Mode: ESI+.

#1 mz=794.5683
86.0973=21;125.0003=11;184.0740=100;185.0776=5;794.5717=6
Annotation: Ion formula probably C45H81NO8P+. Eluted at 12.2 min.
Assigned peaks: 86.0973 C5H12N+; 125.0003 C2H6O4P+; 184.0740 C5H15NO4P+; 794.5717 precursor

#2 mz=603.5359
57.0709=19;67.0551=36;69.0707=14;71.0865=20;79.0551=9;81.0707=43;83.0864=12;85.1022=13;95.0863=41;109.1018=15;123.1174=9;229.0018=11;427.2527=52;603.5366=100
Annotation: Ion formula probably C39H71O4+. Eluted at 12.3 min.
Assigned peaks: 57.0709 C4H9+; 67.0551 C5H7+; 69.0707 C5H9+; 71.0865 C5H11+; 79.0551 C6H7+; 81.0707 C6H9+; 83.0864 C6H11+; 85.1022 C6H13+; 95.0863 C7H11+; 109.1018 C8H13+; 123.1174 C9H15+; 603.5366 precursor

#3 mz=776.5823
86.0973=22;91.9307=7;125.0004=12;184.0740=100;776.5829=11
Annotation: Likely formula C42H82NO9P ([M+H]+, ion C42H83NO9P+). Eluted at 12.2 min.
Assigned peaks: 86.0973 C5H12N+; 125.0004 C2H6O4P+; 184.0740 C5H15NO4P+; 776.5829 precursor

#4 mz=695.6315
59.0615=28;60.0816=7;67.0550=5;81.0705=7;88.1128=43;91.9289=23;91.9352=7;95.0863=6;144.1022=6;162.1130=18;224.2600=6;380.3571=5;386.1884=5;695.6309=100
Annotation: Ion formula probably C42H83N2O5+. This scan alone may not settle the call. Eluted at 12.2 min.
Assigned peaks: 59.0615 C2H7N2+; 60.0816 C3H10N+; 67.0550 C5H7+; 81.0705 C6H9+; 88.1128 C5H14N+; 95.0863 C7H11+; 144.1022 C7H14NO2+; 162.1130 C7H16NO3+; 380.3571 C24H46NO2+; 695.6309 precursor

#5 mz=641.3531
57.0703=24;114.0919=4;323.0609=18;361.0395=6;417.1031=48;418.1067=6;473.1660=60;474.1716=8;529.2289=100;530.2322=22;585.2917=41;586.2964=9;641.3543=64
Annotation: Mass differences fit C4H8 to 585.2917. Small ions: 57.0703 C4H9+. Eluted at 12.4 min.

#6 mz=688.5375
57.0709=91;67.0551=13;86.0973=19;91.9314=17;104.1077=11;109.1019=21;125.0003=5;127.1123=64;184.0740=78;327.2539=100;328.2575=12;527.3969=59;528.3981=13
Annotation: Small ions: 109.1019 C8H13+, 104.1077 C5H14NO+, 86.0973 C5H12N+, 67.0551 C5H7+, 57.0709 C4H9+. Eluted at 12.2 min.

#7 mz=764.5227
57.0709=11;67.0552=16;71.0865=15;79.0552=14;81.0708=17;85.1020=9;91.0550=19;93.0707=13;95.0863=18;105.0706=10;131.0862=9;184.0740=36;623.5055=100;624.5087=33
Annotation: Ion formula C43H75NO8P+; adduct and structure open. Likely class: Glycerophospholipids. Eluted at 12.3 min.
Assigned peaks: 57.0709 C4H9+; 67.0552 C5H7+; 71.0865 C5H11+; 79.0552 C6H7+; 81.0708 C6H9+; 85.1020 C6H13+; 91.0550 C7H7+; 93.0707 C7H9+; 95.0863 C7H11+; 105.0706 C8H9+; 131.0862 C10H11+; 184.0740 C5H15NO4P+

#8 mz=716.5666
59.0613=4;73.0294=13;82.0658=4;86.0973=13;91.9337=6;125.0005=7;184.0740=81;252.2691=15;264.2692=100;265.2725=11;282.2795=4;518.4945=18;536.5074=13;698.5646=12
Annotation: Mass differences fit C6H12O6 to 536.5074. Small ions: 86.0973 C5H12N+, 73.0294 C3H5O2+. Eluted at 12.2 min.

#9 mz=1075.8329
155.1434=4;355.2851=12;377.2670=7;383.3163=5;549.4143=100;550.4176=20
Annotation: Ion formula C62H116NaO12+; adduct and structure open. Some main peaks are unassigned, so the spectrum may be mixed. Eluted at 12.3 min.

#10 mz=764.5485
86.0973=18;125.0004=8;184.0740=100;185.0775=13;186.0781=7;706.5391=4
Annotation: Ion formula probably C40H79NO10P+. Likely class: Glycerophospholipids. Eluted at 12.2 min.
Assigned peaks: 86.0973 C5H12N+; 125.0004 C2H6O4P+; 184.0740 C5H15NO4P+; 706.5391 C38H77NO8P+ (loss of C2H2O2)

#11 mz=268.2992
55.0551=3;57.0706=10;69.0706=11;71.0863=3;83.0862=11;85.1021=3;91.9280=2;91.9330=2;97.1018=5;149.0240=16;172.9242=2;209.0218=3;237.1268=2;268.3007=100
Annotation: Ion formula C18H38N+; adduct and structure open. Eluted at 12.2 min.
Assigned peaks: 55.0551 C4H7+; 57.0706 C4H9+; 69.0706 C5H9+ (loss of C13H29N); 71.0863 C5H11+ (loss of C13H27N); 83.0862 C6H11+ (loss of C12H27N); 85.1021 C6H13+ (loss of C12H25N); 97.1018 C7H13+ (loss of C11H25N); 268.3007 precursor

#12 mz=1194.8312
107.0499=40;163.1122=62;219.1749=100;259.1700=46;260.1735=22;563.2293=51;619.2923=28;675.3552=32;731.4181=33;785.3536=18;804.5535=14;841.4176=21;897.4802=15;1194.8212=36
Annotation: Unassigned. Eluted at 12.3 min.

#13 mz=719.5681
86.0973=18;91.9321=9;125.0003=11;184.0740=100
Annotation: Likely formula C39H79N2O7P ([M+H]+, ion C39H80N2O7P+). Eluted at 12.4 min.
Assigned peaks: 86.0973 C5H12N+; 125.0003 C2H6O4P+; 184.0740 C5H15NO4P+

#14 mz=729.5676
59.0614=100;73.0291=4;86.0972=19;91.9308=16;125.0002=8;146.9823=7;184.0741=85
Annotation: Small ions: 86.0972 C5H12N+, 59.0614 C2H7N2+. Formula candidates: C42H79N2NaO4P+ 0.11. Eluted at 12.2 min.

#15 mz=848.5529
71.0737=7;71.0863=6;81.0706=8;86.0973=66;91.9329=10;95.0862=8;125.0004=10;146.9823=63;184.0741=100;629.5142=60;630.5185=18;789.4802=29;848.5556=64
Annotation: Mass differences fit C3H9N to 789.4802. Small ions: 95.0862 C7H11+, 86.0973 C5H12N+, 81.0706 C6H9+, 71.0863 C5H11+. Eluted at 12.2 min.

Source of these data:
Source: Homo sapiens
Mass spectrometer: Q-Exactive
Preparation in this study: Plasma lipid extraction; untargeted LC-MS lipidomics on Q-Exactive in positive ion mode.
Material: plasma
Clinical group: early-stage lung cancer
Method: positive mode LC-MS, Q-Exactive
Dataset: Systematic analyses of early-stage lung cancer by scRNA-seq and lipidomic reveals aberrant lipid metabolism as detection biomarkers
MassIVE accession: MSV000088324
